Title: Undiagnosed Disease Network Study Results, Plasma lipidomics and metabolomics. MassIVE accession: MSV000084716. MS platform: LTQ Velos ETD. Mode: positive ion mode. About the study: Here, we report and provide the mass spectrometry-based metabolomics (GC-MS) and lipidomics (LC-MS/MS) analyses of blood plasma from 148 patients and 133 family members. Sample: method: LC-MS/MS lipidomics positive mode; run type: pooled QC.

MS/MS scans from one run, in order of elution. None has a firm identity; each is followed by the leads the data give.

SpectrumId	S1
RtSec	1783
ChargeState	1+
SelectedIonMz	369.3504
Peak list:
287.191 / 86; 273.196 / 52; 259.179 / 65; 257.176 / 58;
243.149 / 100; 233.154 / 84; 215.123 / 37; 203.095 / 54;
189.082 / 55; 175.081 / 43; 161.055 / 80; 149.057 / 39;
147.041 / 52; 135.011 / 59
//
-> The ion is C27H45+. This scan alone may not settle the call. Much of the strong signal is not assigned to this ion.

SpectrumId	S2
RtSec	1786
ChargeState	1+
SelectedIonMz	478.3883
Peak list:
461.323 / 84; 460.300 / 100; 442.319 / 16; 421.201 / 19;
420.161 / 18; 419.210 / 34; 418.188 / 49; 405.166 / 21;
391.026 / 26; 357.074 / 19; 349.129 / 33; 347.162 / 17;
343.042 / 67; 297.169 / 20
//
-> Tentative composition C29H52NO4+. This scan alone may not settle the call. Much of the strong signal is not assigned to this ion.

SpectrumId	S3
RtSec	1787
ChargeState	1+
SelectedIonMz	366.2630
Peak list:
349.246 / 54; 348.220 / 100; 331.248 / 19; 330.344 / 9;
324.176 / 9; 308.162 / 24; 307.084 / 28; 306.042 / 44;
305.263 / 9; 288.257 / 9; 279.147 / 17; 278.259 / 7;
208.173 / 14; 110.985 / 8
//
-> Tentative composition C21H36NO4+. Much of the strong signal is not assigned to this ion.

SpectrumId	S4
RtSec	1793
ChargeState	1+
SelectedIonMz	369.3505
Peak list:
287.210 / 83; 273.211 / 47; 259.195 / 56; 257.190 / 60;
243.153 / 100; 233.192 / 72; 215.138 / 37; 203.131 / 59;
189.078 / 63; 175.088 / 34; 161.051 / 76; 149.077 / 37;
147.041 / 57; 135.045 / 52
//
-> The ion is C27H45+. This scan alone may not settle the call. Much of the strong signal is not assigned to this ion.

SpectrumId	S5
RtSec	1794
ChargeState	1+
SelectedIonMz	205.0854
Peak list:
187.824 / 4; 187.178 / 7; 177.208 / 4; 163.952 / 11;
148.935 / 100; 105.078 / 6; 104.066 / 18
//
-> The ion is C12H13O3+. This scan alone may not settle the call. Much of the strong signal is not assigned to this ion.

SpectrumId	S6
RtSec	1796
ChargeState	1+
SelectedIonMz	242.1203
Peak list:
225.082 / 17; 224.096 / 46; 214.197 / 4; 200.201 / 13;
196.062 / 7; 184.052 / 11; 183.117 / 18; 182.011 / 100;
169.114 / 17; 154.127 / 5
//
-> Tentative composition C12H20NO2S+. This scan alone may not settle the call. Much of the strong signal is not assigned to this ion.

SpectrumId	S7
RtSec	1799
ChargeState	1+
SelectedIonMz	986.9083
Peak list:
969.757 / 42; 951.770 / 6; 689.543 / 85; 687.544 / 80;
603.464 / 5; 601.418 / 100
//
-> Tentative composition C63H120NO6+. This scan alone may not settle the call. Much of the strong signal is not assigned to this ion.

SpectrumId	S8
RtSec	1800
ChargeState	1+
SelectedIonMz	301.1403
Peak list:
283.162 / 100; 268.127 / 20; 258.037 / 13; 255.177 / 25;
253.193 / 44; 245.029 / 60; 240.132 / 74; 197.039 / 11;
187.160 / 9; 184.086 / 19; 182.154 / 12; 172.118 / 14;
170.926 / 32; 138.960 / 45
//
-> Tentative composition C16H22NaO4+. This scan alone may not settle the call.
